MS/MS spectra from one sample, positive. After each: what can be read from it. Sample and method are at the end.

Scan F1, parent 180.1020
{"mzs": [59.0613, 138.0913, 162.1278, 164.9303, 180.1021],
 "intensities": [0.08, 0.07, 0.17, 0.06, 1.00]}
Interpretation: The ion is C10H14NO2+. Eluted at 2.0 min. Collision energy 30.

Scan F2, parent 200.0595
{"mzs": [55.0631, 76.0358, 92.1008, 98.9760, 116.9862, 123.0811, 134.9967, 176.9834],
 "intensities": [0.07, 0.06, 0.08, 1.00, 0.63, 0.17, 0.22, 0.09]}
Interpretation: Reads as calcium adduct ion (CaC7H14NO3+). Confidence 0.78. Eluted at 2.0 min. Collision energy 30.

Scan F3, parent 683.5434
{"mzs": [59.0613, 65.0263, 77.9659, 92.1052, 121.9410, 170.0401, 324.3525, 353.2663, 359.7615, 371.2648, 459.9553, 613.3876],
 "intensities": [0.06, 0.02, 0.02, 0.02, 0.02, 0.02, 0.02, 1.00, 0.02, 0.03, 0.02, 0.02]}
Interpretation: The ion is C38H76NaO8+. Another ion of the same compound would help confirm this. Eluted at 2.0 min. Collision energy 30.

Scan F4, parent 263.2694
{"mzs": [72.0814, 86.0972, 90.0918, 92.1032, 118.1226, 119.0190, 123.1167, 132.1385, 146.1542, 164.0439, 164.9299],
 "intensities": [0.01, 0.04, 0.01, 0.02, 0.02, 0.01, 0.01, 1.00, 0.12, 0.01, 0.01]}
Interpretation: The ion at 132.1385 would be the monomer if this is a proton-bound dimer. Low-mass fragments fit 146.1542 C8H20NO+, 132.1385 C7H18NO+. No formula scored well. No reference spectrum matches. Eluted at 2.1 min. Collision energy 30.

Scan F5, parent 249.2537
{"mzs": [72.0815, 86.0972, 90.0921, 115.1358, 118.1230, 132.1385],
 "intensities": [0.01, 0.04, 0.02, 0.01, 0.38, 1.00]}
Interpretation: Low-mass fragments fit 132.1385 C7H18NO+, 118.1230 C6H16NO+. No formula scored well. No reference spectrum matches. Eluted at 2.1 min. Collision energy 30.

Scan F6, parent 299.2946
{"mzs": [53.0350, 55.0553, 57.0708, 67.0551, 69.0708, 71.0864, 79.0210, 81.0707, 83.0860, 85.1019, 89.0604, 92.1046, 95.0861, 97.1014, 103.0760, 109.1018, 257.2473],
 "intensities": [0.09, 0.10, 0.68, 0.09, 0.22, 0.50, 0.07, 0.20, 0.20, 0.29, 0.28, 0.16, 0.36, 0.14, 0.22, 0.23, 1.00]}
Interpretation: C19H39O2+; most likely C19H38O2 as [M+H]+. No structure assigned. Likely class: Fatty Acyls. Confidence 0.94. Eluted at 2.1 min. Collision energy 30.
Peak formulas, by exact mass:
- 55.0553 C4H7+
- 57.0708 C4H9+
- 67.0551 C5H7+
- 69.0708 C5H9+
- 71.0864 C5H11+
- 81.0707 C6H9+
- 83.0860 C6H11+
- 85.1019 C6H13+
- 95.0861 C7H11+
- 97.1014 C7H13+
- 103.0760 C5H11O2+
- 109.1018 C8H13+

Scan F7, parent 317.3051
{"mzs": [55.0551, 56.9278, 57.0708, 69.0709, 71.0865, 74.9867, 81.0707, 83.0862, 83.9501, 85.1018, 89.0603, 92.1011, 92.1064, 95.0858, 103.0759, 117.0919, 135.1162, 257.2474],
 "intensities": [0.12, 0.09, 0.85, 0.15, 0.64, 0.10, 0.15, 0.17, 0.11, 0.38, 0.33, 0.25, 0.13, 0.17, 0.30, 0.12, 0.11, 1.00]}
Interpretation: Ion formula probably C19H41O3+. Confidence 0.53. Eluted at 2.1 min. Collision energy 30.
Peak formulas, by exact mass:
- 55.0551 C4H7+
- 57.0708 C4H9+
- 69.0709 C5H9+
- 71.0865 C5H11+
- 81.0707 C6H9+
- 83.0862 C6H11+
- 85.1018 C6H13+
- 95.0858 C7H11+
- 103.0759 C5H11O2+
- 117.0919 C6H13O2+

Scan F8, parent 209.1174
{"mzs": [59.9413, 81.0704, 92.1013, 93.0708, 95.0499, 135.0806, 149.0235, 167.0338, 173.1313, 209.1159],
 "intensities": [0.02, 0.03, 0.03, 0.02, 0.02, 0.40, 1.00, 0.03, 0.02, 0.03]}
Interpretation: The ion is C12H17O3+. Some main peaks are unassigned, so the spectrum may be mixed. The spectrum may be mixed. Eluted at 2.1 min. Collision energy 30.

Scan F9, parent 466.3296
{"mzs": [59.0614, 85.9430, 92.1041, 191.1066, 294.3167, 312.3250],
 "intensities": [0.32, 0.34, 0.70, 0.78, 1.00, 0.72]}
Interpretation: Ion formula probably C23H49NO6P+. This scan alone may not settle the call. Eluted at 2.1 min. Collision energy 30.

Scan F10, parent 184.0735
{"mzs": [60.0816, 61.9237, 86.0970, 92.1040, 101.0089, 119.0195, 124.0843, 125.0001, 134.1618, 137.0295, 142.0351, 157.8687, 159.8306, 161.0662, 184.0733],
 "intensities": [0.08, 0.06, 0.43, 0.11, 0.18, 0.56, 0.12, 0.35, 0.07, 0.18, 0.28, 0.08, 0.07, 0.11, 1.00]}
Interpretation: The ion is C5H15NO4P+. The spectrum may be mixed. Eluted at 2.1 min. Collision energy 30.

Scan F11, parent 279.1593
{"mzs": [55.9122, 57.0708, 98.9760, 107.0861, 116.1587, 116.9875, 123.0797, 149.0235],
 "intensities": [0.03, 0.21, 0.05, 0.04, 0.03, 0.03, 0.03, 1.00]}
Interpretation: [M+H]+ of C16H22O4; best candidate, uncertain: MEHP, CCCCC(CC)COC(=O)c1ccccc1C(=O)O. Likely class: Benzene and substituted derivatives. Confidence 0.54. Eluted at 2.1 min. Collision energy 30.
Possible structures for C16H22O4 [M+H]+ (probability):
- MEHP, CCCCC(CC)COC(=O)c1ccccc1C(=O)O 0.54
- Dibutyl phthalate, CCCCOC(=O)c1ccccc1C(=O)OCCCC 0.08
- Octyl hydrogen phthalate, CCCCCCCCOC(=O)c1ccccc1C(=O)O 0.06
- Diisobutyl phthalate, CC(C)COC(=O)c1ccccc1C(=O)OCC(C)C 0.04
- other 0.28
Peak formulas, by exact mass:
- 57.0708 C4H9+
- 107.0861 C8H11+
- 149.0235 C8H5O3+

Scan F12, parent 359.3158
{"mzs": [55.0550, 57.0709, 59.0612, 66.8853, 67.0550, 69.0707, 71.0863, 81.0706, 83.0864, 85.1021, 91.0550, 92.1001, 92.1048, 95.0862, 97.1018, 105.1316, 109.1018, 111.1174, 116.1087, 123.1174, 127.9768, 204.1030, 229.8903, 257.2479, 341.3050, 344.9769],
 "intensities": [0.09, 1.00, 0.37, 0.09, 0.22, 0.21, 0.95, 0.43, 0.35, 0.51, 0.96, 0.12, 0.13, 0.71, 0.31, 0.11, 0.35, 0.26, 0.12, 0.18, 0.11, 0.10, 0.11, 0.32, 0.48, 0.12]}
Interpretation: Probably MG 18:0, C21H42O4, as [M+H]+. Confidence 0.73. The spectrum may be mixed. Eluted at 2.1 min. Collision energy 30.
Peak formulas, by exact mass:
- 55.0550 C4H7+
- 57.0709 C4H9+
- 67.0550 C5H7+
- 69.0707 C5H9+
- 71.0863 C5H11+
- 81.0706 C6H9+
- 83.0864 C6H11+
- 85.1021 C6H13+
- 91.0550 C7H7+
- 95.0862 C7H11+
- 97.1018 C7H13+
- 109.1018 C8H13+
- 111.1174 C8H15+
- 123.1174 C9H15+
- 257.2479 C16H33O2+

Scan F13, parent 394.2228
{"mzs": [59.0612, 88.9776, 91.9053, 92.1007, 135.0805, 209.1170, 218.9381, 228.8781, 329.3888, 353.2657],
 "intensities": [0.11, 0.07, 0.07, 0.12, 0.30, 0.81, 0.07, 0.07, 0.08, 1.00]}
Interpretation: The ion is C21H32NO6+. This scan alone may not settle the call. Some main peaks are unassigned, so the spectrum may be mixed. Eluted at 2.1 min. Collision energy 30.

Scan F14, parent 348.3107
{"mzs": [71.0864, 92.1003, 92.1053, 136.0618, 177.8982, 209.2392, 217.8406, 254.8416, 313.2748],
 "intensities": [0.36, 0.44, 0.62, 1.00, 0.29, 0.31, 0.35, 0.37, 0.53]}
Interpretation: Ion formula probably C19H42NO4+. Some main peaks are unassigned, so the spectrum may be mixed. Eluted at 2.2 min. Collision energy 30.

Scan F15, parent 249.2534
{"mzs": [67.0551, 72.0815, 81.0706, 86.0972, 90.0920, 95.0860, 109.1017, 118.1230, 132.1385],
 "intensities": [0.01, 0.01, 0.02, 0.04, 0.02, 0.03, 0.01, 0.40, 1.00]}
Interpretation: Low-mass fragments fit 132.1385 C7H18NO+, 118.1230 C6H16NO+. No formula scored well. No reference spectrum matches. Eluted at 2.2 min. Collision energy 30.

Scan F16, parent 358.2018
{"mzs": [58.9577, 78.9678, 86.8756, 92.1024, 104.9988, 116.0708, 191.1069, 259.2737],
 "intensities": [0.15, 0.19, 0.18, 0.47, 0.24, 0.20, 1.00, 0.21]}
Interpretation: Ion formula probably C21H28NO4+. Some main peaks are unassigned, so the spectrum may be mixed. Eluted at 2.2 min. Collision energy 30.

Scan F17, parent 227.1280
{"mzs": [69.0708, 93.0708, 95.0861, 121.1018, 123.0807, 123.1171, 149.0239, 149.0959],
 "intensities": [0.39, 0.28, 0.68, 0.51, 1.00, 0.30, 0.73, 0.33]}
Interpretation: C12H19O4+; most likely C12H18O4 as [M+H]+. No structure assigned. Confidence 0.76. The spectrum may be mixed. Eluted at 2.3 min. Collision energy 30.
Possible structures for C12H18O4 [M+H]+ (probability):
- [(2E,6E)-8-acetyloxyocta-2,6-dienyl] acetate, CC(=O)OCC=CCCC=CCOC(C)=O 0.30
- bis(prop-2-enyl) hexanedioate, C=CCOC(=O)CCCCC(=O)OCC=C 0.04
- other 0.66
Peak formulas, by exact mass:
- 69.0708 C5H9+
- 93.0708 C7H9+
- 95.0861 C7H11+
- 121.1018 C9H13+
- 123.0807 C8H11O+
- 123.1171 C9H15+

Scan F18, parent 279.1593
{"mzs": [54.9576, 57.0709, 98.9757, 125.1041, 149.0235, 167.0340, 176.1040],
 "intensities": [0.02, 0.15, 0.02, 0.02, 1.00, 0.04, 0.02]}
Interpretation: Tentatively Dibutyl phthalate, CCCCOC(=O)c1ccccc1C(=O)OCCCC or a related isomer (C16H22O4, [M+H]+). Confidence 0.55. Eluted at 2.3 min. Collision energy 30.
Possible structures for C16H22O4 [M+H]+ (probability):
- Dibutyl phthalate, CCCCOC(=O)c1ccccc1C(=O)OCCCC 0.55
- Diisobutyl phthalate, CC(C)COC(=O)c1ccccc1C(=O)OCC(C)C 0.11
- other 0.34
Peak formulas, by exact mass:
- 57.0709 C4H9+
- 149.0235 C8H5O3+

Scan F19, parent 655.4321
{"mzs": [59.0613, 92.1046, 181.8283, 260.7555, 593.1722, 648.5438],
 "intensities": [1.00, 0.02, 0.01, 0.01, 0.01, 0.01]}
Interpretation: Ion formula probably C34H65NaO8P+. Another ion of the same compound would help confirm this. Some main peaks are unassigned, so the spectrum may be mixed. Eluted at 2.3 min. Collision energy 30.

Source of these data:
Source: Homo sapiens
Instrument: Thermo Q Exactive Orbitrap
Method: positive ion mode, C18 reversed phase
Extract: methanol
Strain: A375
Material: melanoma cells
Run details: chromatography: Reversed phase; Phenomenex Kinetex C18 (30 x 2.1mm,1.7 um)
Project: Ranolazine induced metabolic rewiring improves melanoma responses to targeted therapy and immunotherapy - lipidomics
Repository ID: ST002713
